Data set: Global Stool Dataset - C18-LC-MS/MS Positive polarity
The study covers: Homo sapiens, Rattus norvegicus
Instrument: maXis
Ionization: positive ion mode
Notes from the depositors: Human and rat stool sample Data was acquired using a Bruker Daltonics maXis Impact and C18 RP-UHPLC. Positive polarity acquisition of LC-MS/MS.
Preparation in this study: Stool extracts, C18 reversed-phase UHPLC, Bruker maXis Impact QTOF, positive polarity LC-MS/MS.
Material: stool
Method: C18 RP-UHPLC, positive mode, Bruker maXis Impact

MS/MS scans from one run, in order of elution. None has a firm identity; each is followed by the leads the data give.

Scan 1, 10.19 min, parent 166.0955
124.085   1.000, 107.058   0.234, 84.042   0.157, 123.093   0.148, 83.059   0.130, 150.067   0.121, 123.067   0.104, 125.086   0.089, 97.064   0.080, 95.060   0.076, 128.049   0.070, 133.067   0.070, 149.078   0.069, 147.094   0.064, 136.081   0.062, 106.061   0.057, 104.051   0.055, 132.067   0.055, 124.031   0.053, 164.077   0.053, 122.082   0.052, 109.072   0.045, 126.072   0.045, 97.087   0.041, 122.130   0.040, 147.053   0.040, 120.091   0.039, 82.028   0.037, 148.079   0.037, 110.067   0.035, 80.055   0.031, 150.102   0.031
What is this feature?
Mass differences fit C2H2O to 124.085.

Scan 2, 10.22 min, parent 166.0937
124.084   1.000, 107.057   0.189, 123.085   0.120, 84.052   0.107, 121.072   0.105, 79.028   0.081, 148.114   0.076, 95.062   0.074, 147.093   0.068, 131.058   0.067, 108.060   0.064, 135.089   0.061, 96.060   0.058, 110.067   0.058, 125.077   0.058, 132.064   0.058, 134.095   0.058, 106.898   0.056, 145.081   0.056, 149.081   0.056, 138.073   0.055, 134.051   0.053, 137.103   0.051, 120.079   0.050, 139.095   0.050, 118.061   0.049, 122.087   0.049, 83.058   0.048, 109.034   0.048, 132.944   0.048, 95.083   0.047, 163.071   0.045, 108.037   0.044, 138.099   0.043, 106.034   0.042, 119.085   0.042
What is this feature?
Mass differences fit C2H2O to 124.084, CH3NO to 121.072.

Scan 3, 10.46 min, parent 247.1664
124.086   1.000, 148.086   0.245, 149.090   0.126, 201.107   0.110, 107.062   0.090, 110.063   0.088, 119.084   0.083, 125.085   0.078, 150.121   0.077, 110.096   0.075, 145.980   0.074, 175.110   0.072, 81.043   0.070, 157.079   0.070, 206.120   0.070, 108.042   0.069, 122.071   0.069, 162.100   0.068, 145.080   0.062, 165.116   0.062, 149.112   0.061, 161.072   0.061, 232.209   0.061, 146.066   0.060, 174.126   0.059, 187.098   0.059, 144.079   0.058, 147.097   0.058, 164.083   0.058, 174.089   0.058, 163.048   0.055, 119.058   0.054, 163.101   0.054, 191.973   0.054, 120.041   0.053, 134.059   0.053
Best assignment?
Best ion formula, uncertain: C12H19N6+.
Fragment ions: m/z 81.043 C4H5N2+; m/z 110.096 C7H12N+; m/z 122.071 C6H8N3+; m/z 124.086 C6H10N3+; m/z 148.086 C8H10N3+ (loss of C4H9N3); m/z 187.098 C10H11N4+ (loss of C2H8N2)

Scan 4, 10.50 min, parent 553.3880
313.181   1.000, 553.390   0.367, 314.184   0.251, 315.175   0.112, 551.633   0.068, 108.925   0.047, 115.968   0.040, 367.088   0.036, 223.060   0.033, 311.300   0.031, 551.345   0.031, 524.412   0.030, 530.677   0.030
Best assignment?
Best ion formula, uncertain: C30H58NaO5S+.
Structure candidates for C30H58O5S [M+Na]+, most likely first: Didodecyl 3,3'-sulphinylbispropionate, CCCCCCCCCCCCOC(=O)CC[S+]([O-])CCC(=O)OCCCCCCCCCCCC, p=35%; not listed, p=65%

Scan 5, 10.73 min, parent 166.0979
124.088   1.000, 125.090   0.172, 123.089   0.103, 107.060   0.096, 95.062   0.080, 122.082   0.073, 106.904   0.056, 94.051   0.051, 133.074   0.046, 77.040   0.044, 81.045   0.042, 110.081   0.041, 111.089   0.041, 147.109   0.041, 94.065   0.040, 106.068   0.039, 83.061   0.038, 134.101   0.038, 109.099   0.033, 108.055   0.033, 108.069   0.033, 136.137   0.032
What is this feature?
Ion C8H12N3O+, likely [M+H]+ of C8H11N3O; structure open. This scan alone may not settle the call.
Fragment ions: m/z 81.045 C4H5N2+ (loss of C4H7NO); m/z 107.060 C6H7N2+ (loss of C2H5NO); m/z 124.088 C6H10N3+ (loss of C2H2O)

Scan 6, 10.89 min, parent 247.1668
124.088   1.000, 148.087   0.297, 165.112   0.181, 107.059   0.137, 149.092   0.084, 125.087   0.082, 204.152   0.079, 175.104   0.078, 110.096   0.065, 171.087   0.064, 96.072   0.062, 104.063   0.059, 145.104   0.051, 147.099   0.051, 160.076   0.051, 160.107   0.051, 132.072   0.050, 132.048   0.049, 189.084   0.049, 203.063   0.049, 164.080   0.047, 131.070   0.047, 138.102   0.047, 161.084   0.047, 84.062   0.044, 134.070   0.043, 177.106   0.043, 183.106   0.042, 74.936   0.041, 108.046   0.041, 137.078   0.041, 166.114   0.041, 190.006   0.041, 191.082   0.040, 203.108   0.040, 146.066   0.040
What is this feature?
Ion formula C12H19N6+; adduct and structure open. This scan alone may not settle the call.
Fragment ions: m/z 107.059 C6H7N2+; m/z 110.096 C7H12N+; m/z 124.088 C6H10N3+; m/z 134.070 C7H8N3+; m/z 138.102 C7H12N3+; m/z 148.087 C8H10N3+ (loss of C4H9N3); m/z 165.112 C8H13N4+ (loss of C4H6N2)

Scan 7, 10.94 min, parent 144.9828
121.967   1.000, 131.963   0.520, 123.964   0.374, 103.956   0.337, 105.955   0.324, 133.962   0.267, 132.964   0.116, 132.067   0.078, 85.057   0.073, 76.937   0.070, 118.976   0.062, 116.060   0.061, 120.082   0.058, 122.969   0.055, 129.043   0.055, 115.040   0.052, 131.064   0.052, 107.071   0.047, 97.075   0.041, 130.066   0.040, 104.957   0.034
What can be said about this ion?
Reads as inorganic or metal-containing ion.

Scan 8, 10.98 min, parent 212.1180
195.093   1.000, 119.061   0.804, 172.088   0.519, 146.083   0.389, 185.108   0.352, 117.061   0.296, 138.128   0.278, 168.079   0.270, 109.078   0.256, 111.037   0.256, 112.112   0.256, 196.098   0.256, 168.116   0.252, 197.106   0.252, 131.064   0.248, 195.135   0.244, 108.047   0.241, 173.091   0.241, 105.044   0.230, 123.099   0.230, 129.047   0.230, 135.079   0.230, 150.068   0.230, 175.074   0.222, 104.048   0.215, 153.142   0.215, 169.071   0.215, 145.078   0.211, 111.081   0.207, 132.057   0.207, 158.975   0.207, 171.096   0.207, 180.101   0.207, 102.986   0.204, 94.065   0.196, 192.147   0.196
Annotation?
Ion C13H14N3+, likely [M+H]+ of C13H13N3; structure open. Much of the strong signal is not assigned to this ion.

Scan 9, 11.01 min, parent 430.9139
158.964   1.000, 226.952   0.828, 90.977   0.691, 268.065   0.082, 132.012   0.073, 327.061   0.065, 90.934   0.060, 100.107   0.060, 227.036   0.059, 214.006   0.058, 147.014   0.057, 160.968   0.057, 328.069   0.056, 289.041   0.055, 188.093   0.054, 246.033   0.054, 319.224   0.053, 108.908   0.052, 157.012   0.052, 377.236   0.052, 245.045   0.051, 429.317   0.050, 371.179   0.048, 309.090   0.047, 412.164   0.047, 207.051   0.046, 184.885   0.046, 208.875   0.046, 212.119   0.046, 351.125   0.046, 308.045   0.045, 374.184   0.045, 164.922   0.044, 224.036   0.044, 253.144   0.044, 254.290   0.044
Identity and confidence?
Reads as inorganic or metal-containing ion.
